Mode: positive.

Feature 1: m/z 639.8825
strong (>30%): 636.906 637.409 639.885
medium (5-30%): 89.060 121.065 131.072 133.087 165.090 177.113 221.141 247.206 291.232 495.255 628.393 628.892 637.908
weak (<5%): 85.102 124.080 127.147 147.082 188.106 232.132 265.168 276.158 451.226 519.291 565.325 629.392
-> Small ions: 133.087 C6H13O3+, 121.065 C8H9O+, 89.060 C4H9O2+, 85.102 C6H13+. RT = 6.2 min

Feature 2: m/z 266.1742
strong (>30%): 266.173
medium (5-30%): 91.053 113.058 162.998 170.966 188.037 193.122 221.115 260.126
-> Ion formula probably C13H25NNaO3+. Another ion of the same compound would help confirm this. RT = 4.1 min

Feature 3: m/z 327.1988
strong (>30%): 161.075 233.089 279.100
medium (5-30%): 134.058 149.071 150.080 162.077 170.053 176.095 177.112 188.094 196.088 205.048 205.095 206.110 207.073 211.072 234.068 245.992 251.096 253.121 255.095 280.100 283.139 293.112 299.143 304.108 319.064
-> Ion formula probably C14H31O8+. This scan alone may not settle the call. Much of the strong signal is not assigned to this ion. RT = 2.3 min

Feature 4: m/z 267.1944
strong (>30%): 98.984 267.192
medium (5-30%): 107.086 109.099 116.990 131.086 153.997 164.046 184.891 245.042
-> Small ions: 107.086 C8H11+. RT = 5.3 min

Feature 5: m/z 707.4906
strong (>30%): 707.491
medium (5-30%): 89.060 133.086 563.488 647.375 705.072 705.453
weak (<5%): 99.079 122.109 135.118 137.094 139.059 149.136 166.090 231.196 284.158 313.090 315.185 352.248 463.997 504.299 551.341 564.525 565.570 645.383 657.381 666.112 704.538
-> Ion formula probably C35H72NaO12+. Another ion of the same compound would help confirm this. RT = 6.7 min

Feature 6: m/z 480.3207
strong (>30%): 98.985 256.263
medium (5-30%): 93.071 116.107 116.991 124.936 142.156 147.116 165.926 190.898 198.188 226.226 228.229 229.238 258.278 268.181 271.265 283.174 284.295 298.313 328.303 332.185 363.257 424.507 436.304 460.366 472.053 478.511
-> Small ions: 147.116 C11H15+, 93.071 C7H9+. RT = 9.5 min

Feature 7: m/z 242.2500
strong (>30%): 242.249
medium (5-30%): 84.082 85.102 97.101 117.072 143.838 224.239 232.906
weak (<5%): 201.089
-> Precursor loses H2O to 224.239. Small ions: 85.102 C6H13+, 84.082 C5H10N+. RT = 7.5 min

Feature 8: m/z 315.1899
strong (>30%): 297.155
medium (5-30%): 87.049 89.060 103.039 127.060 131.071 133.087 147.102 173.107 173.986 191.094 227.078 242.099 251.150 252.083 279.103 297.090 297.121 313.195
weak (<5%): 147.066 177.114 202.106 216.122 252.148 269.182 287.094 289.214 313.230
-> Small ions: 147.102 C7H15O3+, 133.087 C6H13O3+, 131.071 C6H11O3+, 103.039 C4H7O3+, 89.060 C4H9O2+. Ranked ion formulas (unconfirmed): C15H27N2O5+, score 0.30. RT = 2.2 min

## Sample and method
Source: Homo sapiens
Mass spectrometer: maXis
Study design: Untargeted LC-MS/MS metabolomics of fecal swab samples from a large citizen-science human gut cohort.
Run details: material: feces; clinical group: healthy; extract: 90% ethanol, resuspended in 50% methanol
Title: AmericanGut3K dataset
Accession: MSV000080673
